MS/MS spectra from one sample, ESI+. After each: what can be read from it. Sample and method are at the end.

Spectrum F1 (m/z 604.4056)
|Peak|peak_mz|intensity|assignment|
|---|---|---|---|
|1|57.0703|68|C4H9+|
|2|71.0859|129|C5H11+|
|3|85.1012|90|C6H13+|
|4|87.0442|540|C4H7O2+|
|5|89.0598|101|C4H9O2+|
|6|103.0391|986|C4H7O3+|
|7|121.0650|88|C8H9O+|
|8|131.0705|142|C6H11O3+|
|9|133.0851|68|C6H13O3+|
|10|140.0684|999||
|11|147.0656|74|C6H11O4+|
|12|175.0966|84|C8H15O4+|
|13|247.2057|137|C17H27O+|
|14|273.3236|62||
|15|291.2320|133|C19H31O2+|
|16|591.9441|71||
What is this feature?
Ion C31H58NO10+, likely [M+NH4]+ of C31H54O10; structure open. Likely class: Phenol ethers. It comes off at 6.9 min.
Structure candidates for C31H54O10 [M+NH4]+, most likely first: CCCCCCCCCc1ccc(OCCOCCOCCOCCOCCOCCOCCOCC(=O)O)cc1: 50%; CCC(C)CCC(CC)c1ccc(OCCOCCOCCOCCOCCOCCOCCOCC(=O)O)cc1: 7%; something else: 43%

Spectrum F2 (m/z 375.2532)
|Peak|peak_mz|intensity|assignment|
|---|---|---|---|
|1|89.0421|138||
|2|90.9769|150||
|3|95.0855|56|C7H11+|
|4|137.0600|999|C8H9O2+|
|5|149.0966|135|C10H13O+|
|6|151.0757|149|C9H11O2+|
What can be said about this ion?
Ion formula probably C23H35O4+. It comes off at 6.7 min.

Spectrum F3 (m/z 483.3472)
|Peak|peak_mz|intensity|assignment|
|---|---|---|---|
|1|57.0705|58|C4H9+|
|2|62.0605|121||
|3|71.0859|47|C5H11+|
|4|81.0702|18|C6H9+|
|5|85.1013|21|C6H13+|
|6|109.1014|20|C8H13+|
|7|151.0759|16|C9H11O2+|
|8|155.0099|20||
|9|310.3096|43||
|10|341.3057|357|C21H41O3+|
|11|342.3092|129||
|12|343.3148|16||
|13|483.3448|999|precursor|
What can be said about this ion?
Ion formula probably C31H47O4+. This scan alone may not settle the call. It comes off at 6.8 min.

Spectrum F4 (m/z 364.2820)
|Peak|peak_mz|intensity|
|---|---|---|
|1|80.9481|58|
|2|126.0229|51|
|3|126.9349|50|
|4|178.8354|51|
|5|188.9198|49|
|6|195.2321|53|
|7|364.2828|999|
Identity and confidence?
Ion formula C20H39NNaO3+; adduct and structure open. This ion alone may not settle the call. It comes off at 6.8 min.

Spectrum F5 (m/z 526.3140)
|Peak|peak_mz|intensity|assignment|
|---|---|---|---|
|1|57.0704|124|C4H9+|
|2|60.0449|81|C2H6NO+|
|3|71.0858|122|C5H11+|
|4|81.0701|73|C6H9+|
|5|85.1013|102|C6H13+|
|6|88.0394|597|C3H6NO2+|
|7|95.0856|87|C7H11+|
|8|97.1012|68|C7H13+|
|9|98.9844|113|H4O4P+|
|10|106.0499|285|C3H8NO3+|
|11|109.1011|74|C8H13+|
|12|140.0684|78||
|13|155.0107|319|C3H8O5P+|
|14|173.0212|58|C3H10O6P+|
|15|341.3055|999|C21H41O3+|
|16|342.3090|99||
|17|354.3010|94|C21H40NO3+|
|18|421.2711|116|C21H42O6P+|
Annotation?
Tentatively the lipid LPS 18:0 (C24H48NO9P, [M+H]+). It comes off at 6.8 min.

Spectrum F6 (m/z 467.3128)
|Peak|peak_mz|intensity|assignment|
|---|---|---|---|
|1|76.0306|17|C6H4+•|
|2|130.0504|27||
|3|138.8549|19||
|4|176.9539|16||
|5|185.1239|19||
|6|317.2441|124|C19H34NaO2+|
|7|318.2484|35||
|8|390.0621|20||
|9|467.3128|999|precursor|
Annotation?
Ion formula probably C28H44NaO4+. This scan alone may not settle the call. It comes off at 6.9 min.

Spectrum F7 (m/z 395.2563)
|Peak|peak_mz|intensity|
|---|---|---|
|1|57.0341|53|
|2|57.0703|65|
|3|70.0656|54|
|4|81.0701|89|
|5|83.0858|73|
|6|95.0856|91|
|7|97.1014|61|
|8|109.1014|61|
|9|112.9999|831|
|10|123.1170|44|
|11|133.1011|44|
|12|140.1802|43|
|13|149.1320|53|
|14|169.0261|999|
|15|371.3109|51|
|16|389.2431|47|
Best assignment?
Tentative formulas, best first: C19H40O6P+ (80% of fragment height). The first would be C19H39O6P as [M+H]+. If C19H40O6P+: fragments: 169.0261 C4H10O5P+, 149.1320 C11H17+, 133.1011 C10H13+, 123.1170 C9H15+, 112.9999 CH6O4P+, 109.1014 C8H13+, 97.1014 C7H13+, 95.0856 C7H11+, 83.0858 C6H11+, 81.0701 C6H9+, 57.0703 C4H9+, 57.0341 C3H5O+. It comes off at 6.8 min.

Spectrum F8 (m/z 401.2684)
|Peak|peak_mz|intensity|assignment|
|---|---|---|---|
|1|72.0811|253||
|2|81.0702|80|C6H9+|
|3|95.0857|110|C7H11+|
|4|109.1014|43|C8H13+|
|5|118.0867|259||
|6|135.1171|100|C10H15+|
|7|149.1333|44|C11H17+|
|8|151.0755|999|C9H11O2+|
|9|163.0753|47|C10H11O2+|
|10|189.0913|45|C12H13O2+|
|11|191.1074|185|C12H15O2+|
|12|401.2679|188|precursor|
What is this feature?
Ion C25H37O4+, likely [M+H]+ of C25H36O4; structure open. Likely class: Prenol lipids. It comes off at 6.8 min.
Structure candidates for C25H36O4 [M+H]+, most likely first: 11'-carboxy-gamma-tocotrienol, CC(=CCCC1(C)CCc2cc(O)c(C)c(C)c2O1)CCC=C(C)CCC(=O)O: 44%; COc1cc(C)c2c(c1)CCC(C)(CCC=C(C)CCC=C(C)CCC(=O)O)O2 (in silico): 4%; something else: 52%

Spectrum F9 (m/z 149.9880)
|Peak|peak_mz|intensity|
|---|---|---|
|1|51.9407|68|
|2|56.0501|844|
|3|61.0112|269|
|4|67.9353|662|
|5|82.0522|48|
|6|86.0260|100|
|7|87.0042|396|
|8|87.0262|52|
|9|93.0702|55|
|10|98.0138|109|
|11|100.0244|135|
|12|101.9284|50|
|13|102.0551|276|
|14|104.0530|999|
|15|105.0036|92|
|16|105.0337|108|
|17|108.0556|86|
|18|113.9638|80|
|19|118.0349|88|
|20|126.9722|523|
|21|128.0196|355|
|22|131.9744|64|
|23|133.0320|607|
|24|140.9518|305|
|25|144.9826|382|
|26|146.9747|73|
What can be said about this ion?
Unknown. It comes off at 6.8 min.

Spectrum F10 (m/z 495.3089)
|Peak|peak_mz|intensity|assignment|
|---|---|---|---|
|1|67.0546|50|C5H7+|
|2|81.0702|92|C6H9+|
|3|83.0858|47|C6H11+|
|4|95.0857|105|C7H11+|
|5|97.1014|41|C7H13+|
|6|98.9843|529|H4O4P+|
|7|109.1014|56|C8H13+|
|8|116.0708|42||
|9|155.0107|999|C3H8O5P+|
|10|173.0213|194|C3H10O6P+|
|11|229.0478|105|C6H14O7P+|
Best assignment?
Ion C24H48O8P+, likely [M+H]+ of C24H47O8P; structure open. Likely class: Glycerophospholipids. It comes off at 6.8 min.

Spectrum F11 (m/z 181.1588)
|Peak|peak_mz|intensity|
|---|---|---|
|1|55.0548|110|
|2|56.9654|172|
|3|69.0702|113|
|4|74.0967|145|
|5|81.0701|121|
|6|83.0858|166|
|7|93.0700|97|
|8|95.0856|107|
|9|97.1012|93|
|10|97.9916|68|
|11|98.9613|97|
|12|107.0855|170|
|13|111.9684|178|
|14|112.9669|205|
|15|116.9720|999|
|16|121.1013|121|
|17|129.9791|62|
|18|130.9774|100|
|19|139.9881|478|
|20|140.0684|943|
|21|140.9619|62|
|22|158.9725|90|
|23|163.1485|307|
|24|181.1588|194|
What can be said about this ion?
Ion formula C12H21O+; adduct and structure open. This scan alone may not settle the call. Some main peaks are unassigned, so the spectrum may be mixed. It comes off at 6.9 min.

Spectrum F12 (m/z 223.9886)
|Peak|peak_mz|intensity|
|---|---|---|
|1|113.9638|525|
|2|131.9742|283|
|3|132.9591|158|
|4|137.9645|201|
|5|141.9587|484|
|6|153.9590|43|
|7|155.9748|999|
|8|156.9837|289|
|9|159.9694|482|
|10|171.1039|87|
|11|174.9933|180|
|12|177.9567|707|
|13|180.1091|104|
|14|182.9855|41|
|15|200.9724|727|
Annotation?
Reads as inorganic or metal-containing ion. It comes off at 6.8 min.

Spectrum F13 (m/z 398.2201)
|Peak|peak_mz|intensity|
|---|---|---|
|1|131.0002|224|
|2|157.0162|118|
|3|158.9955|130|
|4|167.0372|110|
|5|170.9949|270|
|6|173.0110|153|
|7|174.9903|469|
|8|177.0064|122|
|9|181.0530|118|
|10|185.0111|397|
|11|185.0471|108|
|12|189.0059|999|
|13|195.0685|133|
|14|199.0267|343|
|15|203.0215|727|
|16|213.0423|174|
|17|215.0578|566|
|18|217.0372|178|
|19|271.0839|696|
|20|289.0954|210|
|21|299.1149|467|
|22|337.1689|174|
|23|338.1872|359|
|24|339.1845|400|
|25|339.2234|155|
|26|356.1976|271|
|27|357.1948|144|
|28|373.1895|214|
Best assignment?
Unassigned. It comes off at 6.9 min.

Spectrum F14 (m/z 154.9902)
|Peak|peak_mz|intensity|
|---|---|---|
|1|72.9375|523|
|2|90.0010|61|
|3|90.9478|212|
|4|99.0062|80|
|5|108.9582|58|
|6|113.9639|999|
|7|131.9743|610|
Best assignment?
Reads as inorganic or metal-containing ion. It comes off at 6.8 min.

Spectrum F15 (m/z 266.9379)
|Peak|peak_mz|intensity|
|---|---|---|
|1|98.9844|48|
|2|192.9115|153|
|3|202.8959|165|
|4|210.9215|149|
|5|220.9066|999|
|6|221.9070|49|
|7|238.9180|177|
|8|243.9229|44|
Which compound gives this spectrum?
Reads as inorganic or metal-containing ion. It comes off at 6.9 min.
